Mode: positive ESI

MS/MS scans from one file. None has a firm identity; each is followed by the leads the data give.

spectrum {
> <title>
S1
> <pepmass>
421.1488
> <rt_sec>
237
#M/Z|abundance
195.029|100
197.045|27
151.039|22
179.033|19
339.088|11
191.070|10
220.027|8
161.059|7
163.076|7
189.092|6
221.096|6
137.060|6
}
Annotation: Likely formula C21H24O9 ([M+H]+, ion C21H25O9+). Estimated probability 0.81.
Assigned peaks: m/z 137.060 C8H9O2+; m/z 151.039 C8H7O3+; m/z 161.059 C10H9O2+; m/z 163.076 C10H11O2+; m/z 179.033 C9H7O4+; m/z 191.070 C11H11O3+; m/z 195.029 C9H7O5+; m/z 221.096 C16H13O+

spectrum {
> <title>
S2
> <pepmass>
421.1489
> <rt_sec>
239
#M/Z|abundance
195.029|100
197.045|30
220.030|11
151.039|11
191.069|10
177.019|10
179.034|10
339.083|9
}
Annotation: Likely formula C21H24O9 ([M+H]+, ion C21H25O9+). Estimated probability 0.81.
Assigned peaks: m/z 151.039 C8H7O3+; m/z 179.034 C9H7O4+; m/z 195.029 C9H7O5+; m/z 197.045 C9H9O5+

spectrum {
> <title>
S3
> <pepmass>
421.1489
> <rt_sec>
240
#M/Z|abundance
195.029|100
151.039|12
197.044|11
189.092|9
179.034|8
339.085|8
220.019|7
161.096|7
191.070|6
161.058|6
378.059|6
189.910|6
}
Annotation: Likely formula C21H24O9 ([M+H]+, ion C21H25O9+). Estimated probability 0.80.
Assigned peaks: m/z 151.039 C8H7O3+; m/z 161.096 C11H13O+; m/z 179.034 C9H7O4+; m/z 189.092 C12H13O2+; m/z 191.070 C11H11O3+; m/z 195.029 C9H7O5+; m/z 197.044 C9H9O5+

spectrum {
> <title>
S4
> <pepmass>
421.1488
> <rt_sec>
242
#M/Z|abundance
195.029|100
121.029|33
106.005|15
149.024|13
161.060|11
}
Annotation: Likely formula C21H24O9 ([M+H]+, ion C21H25O9+). Estimated probability 0.72.
Assigned peaks: m/z 121.029 C7H5O2+; m/z 161.060 C10H9O2+; m/z 195.029 C9H7O5+

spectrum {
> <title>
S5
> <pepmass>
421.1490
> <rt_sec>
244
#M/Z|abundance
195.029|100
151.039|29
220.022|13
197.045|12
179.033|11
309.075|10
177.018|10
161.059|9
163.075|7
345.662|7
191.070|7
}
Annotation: Likely formula C21H24O9 ([M+H]+, ion C21H25O9+). Estimated probability 0.80.
Assigned peaks: m/z 151.039 C8H7O3+; m/z 161.059 C10H9O2+; m/z 163.075 C10H11O2+; m/z 177.018 C9H5O4+; m/z 179.033 C9H7O4+; m/z 191.070 C11H11O3+; m/z 195.029 C9H7O5+; m/z 197.045 C9H9O5+; m/z 220.022 C7H8O8+•

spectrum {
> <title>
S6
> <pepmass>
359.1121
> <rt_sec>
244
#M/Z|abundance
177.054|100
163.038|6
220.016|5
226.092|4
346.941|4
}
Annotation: Likely formula C19H18O7 ([M+H]+, ion C19H19O7+). A better scan would help confirm this. Estimated probability 0.84.
Assigned peaks: m/z 177.054 C10H9O3+
Candidates for C19H18O7 [M+H]+, with the chance of each: 18% COc1ccc(C=CC(=O)OCC(=O)Cc2ccc(O)c(O)c2)cc1O; 6% COc1ccc(C=CC(=O)Oc2c(OC)cc(C=O)cc2OC)cc1O (in silico); 76% not listed

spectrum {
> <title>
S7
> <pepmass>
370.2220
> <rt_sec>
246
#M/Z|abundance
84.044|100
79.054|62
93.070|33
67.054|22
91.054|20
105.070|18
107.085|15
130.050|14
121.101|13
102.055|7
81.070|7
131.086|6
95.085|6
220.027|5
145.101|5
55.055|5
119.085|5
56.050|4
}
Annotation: Likely formula C19H31NO6 ([M+H]+, ion C19H32NO6+). Likely class: Carboxylic acids and derivatives. Estimated probability 0.86.
Assigned peaks: m/z 55.055 C4H7+; m/z 56.050 C3H6N+; m/z 67.054 C5H7+; m/z 79.054 C6H7+; m/z 81.070 C6H9+; m/z 84.044 C4H6NO+; m/z 91.054 C7H7+; m/z 93.070 C7H9+; m/z 95.085 C7H11+; m/z 102.055 C4H8NO2+; m/z 105.070 C8H9+; m/z 107.085 C8H11+; m/z 119.085 C9H11+; m/z 121.101 C9H13+; m/z 130.050 C5H8NO3+; m/z 131.086 C10H11+; m/z 145.101 C11H13+

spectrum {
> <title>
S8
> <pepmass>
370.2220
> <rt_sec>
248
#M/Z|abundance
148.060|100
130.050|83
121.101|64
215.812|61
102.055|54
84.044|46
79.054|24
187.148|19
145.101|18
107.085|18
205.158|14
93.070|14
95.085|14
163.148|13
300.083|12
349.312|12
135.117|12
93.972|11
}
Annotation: Likely formula C19H31NO6 ([M+H]+, ion C19H32NO6+). Likely class: Carboxylic acids and derivatives. Estimated probability 0.74.
Assigned peaks: m/z 79.054 C6H7+; m/z 84.044 C4H6NO+; m/z 93.070 C7H9+; m/z 95.085 C7H11+; m/z 102.055 C4H8NO2+; m/z 107.085 C8H11+; m/z 121.101 C9H13+; m/z 130.050 C5H8NO3+; m/z 135.117 C10H15+; m/z 145.101 C11H13+; m/z 148.060 C5H10NO4+; m/z 163.148 C12H19+; m/z 187.148 C14H19+; m/z 205.158 C14H21O+

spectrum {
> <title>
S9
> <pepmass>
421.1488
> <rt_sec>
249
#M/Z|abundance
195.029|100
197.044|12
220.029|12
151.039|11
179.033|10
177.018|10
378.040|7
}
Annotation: Likely formula C21H24O9 ([M+H]+, ion C21H25O9+). Estimated probability 0.79.
Assigned peaks: m/z 151.039 C8H7O3+; m/z 177.018 C9H5O4+; m/z 195.029 C9H7O5+; m/z 197.044 C9H9O5+

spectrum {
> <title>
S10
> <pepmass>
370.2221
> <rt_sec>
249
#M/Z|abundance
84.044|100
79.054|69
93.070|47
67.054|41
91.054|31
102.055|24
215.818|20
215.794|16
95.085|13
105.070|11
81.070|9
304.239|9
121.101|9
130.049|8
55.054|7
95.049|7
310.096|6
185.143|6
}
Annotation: Likely formula C19H31NO6 ([M+H]+, ion C19H32NO6+). Likely class: Carboxylic acids and derivatives. Estimated probability 0.85.
Assigned peaks: m/z 55.054 C4H7+; m/z 67.054 C5H7+; m/z 79.054 C6H7+; m/z 81.070 C6H9+; m/z 84.044 C4H6NO+; m/z 91.054 C7H7+; m/z 93.070 C7H9+; m/z 95.049 C6H7O+; m/z 95.085 C7H11+; m/z 102.055 C4H8NO2+; m/z 105.070 C8H9+; m/z 121.101 C9H13+; m/z 130.049 C5H8NO3+

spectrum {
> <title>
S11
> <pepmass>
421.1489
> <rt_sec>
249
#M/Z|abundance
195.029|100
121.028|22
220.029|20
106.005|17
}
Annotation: Likely formula C21H24O9 ([M+H]+, ion C21H25O9+). A better scan would help confirm this. Estimated probability 0.76.
Assigned peaks: m/z 121.028 C7H5O2+; m/z 195.029 C9H7O5+

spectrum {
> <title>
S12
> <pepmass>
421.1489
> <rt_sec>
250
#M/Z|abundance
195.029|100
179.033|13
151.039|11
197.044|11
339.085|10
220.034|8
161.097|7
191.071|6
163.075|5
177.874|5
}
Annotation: Likely formula C21H24O9 ([M+H]+, ion C21H25O9+). Estimated probability 0.80.
Assigned peaks: m/z 151.039 C8H7O3+; m/z 161.097 C11H13O+; m/z 163.075 C10H11O2+; m/z 179.033 C9H7O4+; m/z 191.071 C11H11O3+; m/z 195.029 C9H7O5+; m/z 197.044 C9H9O5+

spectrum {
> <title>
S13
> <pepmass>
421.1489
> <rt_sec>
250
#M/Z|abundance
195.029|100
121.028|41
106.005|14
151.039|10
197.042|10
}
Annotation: Likely formula C21H24O9 ([M+H]+, ion C21H25O9+). Estimated probability 0.72.
Assigned peaks: m/z 121.028 C7H5O2+; m/z 151.039 C8H7O3+; m/z 195.029 C9H7O5+

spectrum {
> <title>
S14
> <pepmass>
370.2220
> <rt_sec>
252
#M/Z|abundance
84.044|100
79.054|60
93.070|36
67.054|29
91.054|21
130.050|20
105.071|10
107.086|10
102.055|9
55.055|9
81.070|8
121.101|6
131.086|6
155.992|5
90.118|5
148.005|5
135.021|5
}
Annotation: Likely formula C19H31NO6 ([M+H]+, ion C19H32NO6+). Likely class: Carboxylic acids and derivatives. Estimated probability 0.86.
Assigned peaks: m/z 55.055 C4H7+; m/z 67.054 C5H7+; m/z 79.054 C6H7+; m/z 81.070 C6H9+; m/z 84.044 C4H6NO+; m/z 91.054 C7H7+; m/z 93.070 C7H9+; m/z 102.055 C4H8NO2+; m/z 105.071 C8H9+; m/z 107.086 C8H11+; m/z 121.101 C9H13+; m/z 130.050 C5H8NO3+; m/z 131.086 C10H11+

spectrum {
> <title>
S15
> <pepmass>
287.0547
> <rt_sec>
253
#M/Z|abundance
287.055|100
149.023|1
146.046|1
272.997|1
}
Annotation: Ion formula probably C15H11O6+.

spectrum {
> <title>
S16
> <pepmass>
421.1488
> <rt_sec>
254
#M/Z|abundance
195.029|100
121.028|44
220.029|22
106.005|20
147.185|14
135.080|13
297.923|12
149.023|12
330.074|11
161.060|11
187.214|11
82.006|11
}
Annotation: Likely formula C21H24O9 ([M+H]+, ion C21H25O9+). Estimated probability 0.70.
Assigned peaks: m/z 121.028 C7H5O2+; m/z 135.080 C9H11O+; m/z 149.023 C8H5O3+; m/z 161.060 C10H9O2+; m/z 195.029 C9H7O5+; m/z 330.074 C17H14O7+•

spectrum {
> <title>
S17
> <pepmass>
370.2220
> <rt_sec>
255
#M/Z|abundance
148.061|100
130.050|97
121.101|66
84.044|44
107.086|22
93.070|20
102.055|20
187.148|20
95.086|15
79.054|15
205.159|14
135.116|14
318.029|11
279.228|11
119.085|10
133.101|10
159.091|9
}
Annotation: Likely formula C19H31NO6 ([M+H]+, ion C19H32NO6+). Likely class: Carboxylic acids and derivatives. Estimated probability 0.76.
Assigned peaks: m/z 79.054 C6H7+; m/z 84.044 C4H6NO+; m/z 93.070 C7H9+; m/z 95.086 C7H11+; m/z 102.055 C4H8NO2+; m/z 107.086 C8H11+; m/z 119.085 C9H11+; m/z 121.101 C9H13+; m/z 130.050 C5H8NO3+; m/z 133.101 C10H13+; m/z 135.116 C10H15+; m/z 148.061 C5H10NO4+; m/z 187.148 C14H19+; m/z 205.159 C14H21O+

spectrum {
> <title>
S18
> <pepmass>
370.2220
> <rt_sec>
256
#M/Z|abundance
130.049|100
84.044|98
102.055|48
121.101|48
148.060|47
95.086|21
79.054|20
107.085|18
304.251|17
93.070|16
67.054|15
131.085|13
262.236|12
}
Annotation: Likely formula C19H31NO6 ([M+H]+, ion C19H32NO6+). Likely class: Carboxylic acids and derivatives. Estimated probability 0.76.
Assigned peaks: m/z 67.054 C5H7+; m/z 79.054 C6H7+; m/z 84.044 C4H6NO+; m/z 93.070 C7H9+; m/z 95.086 C7H11+; m/z 102.055 C4H8NO2+; m/z 107.085 C8H11+; m/z 121.101 C9H13+; m/z 130.049 C5H8NO3+; m/z 131.085 C10H11+; m/z 148.060 C5H10NO4+

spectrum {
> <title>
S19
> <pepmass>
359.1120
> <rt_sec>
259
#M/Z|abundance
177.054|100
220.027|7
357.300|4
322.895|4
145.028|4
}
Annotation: Ion formula probably C19H19O7+. Estimated probability 0.50.
Assigned peaks: m/z 177.054 C10H9O3+
Candidates for C19H18O7 [M+H]+, with the chance of each: 42% COc1ccc(C=CC(=O)OCC(=O)Cc2ccc(O)c(O)c2)cc1O; 58% not listed

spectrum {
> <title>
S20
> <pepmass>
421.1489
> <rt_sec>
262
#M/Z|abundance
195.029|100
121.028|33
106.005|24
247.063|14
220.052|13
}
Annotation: Likely formula C21H24O9 ([M+H]+, ion C21H25O9+). Estimated probability 0.70.
Assigned peaks: m/z 121.028 C7H5O2+; m/z 195.029 C9H7O5+; m/z 220.052 C15H8O2+•

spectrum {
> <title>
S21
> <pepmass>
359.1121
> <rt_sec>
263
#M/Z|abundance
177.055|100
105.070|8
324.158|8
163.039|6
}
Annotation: Ion formula probably C19H19O7+. Estimated probability 0.56.
Assigned peaks: m/z 105.070 C8H9+; m/z 163.039 C9H7O3+; m/z 177.055 C10H9O3+
Candidates for C19H18O7 [M+H]+, with the chance of each: 27% COc1ccc(C=CC(=O)OCC(=O)Cc2ccc(O)c(O)c2)cc1O; 73% not listed

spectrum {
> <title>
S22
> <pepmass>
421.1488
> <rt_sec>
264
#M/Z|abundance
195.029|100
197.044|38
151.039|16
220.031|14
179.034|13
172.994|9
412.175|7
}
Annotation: Likely formula C21H24O9 ([M+H]+, ion C21H25O9+). Estimated probability 0.79.
Assigned peaks: m/z 151.039 C8H7O3+; m/z 179.034 C9H7O4+; m/z 195.029 C9H7O5+; m/z 197.044 C9H9O5+

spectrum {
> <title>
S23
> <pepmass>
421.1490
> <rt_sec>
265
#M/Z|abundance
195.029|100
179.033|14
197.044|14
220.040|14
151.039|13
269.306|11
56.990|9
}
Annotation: Ion formula probably C21H25O9+. Estimated probability 0.75.
Assigned peaks: m/z 151.039 C8H7O3+; m/z 179.033 C9H7O4+; m/z 195.029 C9H7O5+; m/z 197.044 C9H9O5+

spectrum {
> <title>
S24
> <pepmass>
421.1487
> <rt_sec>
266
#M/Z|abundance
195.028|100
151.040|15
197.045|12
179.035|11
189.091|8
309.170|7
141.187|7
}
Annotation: Likely formula C21H24O9 ([M+H]+, ion C21H25O9+). Estimated probability 0.80.
Assigned peaks: m/z 151.040 C8H7O3+; m/z 179.035 C9H7O4+; m/z 189.091 C12H13O2+; m/z 195.028 C9H7O5+; m/z 197.045 C9H9O5+

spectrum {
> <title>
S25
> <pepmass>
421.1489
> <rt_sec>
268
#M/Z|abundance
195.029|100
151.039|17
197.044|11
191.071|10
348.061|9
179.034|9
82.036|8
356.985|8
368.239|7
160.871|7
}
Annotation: Likely formula C21H24O9 ([M+H]+, ion C21H25O9+). Estimated probability 0.79.
Assigned peaks: m/z 151.039 C8H7O3+; m/z 179.034 C9H7O4+; m/z 191.071 C11H11O3+; m/z 195.029 C9H7O5+; m/z 197.044 C9H9O5+
